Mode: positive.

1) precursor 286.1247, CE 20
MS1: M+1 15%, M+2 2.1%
strong (>30%): 60.0801 [C3H10N+] 85.0274 [C4H5O2+] 125.0215 [C6H5O3+ loss of C7H15NO3] 209.0417 [C10H9O5+ loss of C3H11NO] 286.1252 [C13H20NO6+ (precursor)]
medium (5-30%): 144.1002 [C7H14NO2+ loss of C6H6O4] 210.0448 227.0531 [C10H11O6+ loss of C3H9N]
weak (<5%): 57.0697 97.0274 126.0247 143.0318 [C6H7O4+ loss of C7H13NO2] 228.0569
ID: Tentatively 5-hydroxymethyl-2-furoylcarnitine, C[N+](C)(C)CC(CC(=O)[O-])OC(=O)c1ccc(CO)o1 (C13H19NO6, [M+H]+). Retention time: 279 s.
Ranked candidates for C13H19NO6 [M+H]+: 5-hydroxymethyl-2-furoylcarnitine, C[N+](C)(C)CC(CC(=O)[O-])OC(=O)c1ccc(CO)o1 0.51; C=C(C(=C)C(=O)OC(CC(=O)[O-])C[N+](C)(C)C)C(=O)O 0.06; none of these 0.43

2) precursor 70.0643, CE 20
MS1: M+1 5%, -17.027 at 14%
strong (>30%): 42.0338 [C2H4N+ loss of C2H4] 43.0185 43.0536 [C3H7+ loss of HCN] 70.0641 [C4H8N+ (precursor)]
medium (5-30%): 41.7772 41.9725 51.8191 54.4946 55.5298
ID: C4H8N+; most likely C4H7N as [M+H]+. No structure assigned. This scan alone may not settle the call. Retention time: 279 s.
Ranked candidates for C4H7N [M+H]+: Butyronitrile, CCCC#N 0.39; 2-methylcyclopropan-1-imine, CC1CC1=N 0.04; Isobutyronitrile, CC(C)C#N 0.04; none of these 0.53

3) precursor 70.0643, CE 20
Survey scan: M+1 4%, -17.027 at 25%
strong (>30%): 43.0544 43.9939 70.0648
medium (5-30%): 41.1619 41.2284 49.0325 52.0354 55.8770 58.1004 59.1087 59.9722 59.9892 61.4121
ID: The ion is C4H8N+. This scan alone may not settle the call. Much of the strong signal is not assigned to this ion. Retention time: 279 s.

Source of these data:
Sample origin: Homo sapiens
Mass spectrometer: Bruker TIMS tof MS
Study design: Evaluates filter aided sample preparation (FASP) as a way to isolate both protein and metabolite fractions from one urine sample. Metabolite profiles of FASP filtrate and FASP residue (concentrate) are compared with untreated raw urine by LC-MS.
This injection: material: urine; extract: FASP filtrate; chromatography: Reversed phase; Bruker Intensity Solo 1.8 C18-2 (2.1 × 100 mm 1.8 μm 90 Å); sample source: Urine
Data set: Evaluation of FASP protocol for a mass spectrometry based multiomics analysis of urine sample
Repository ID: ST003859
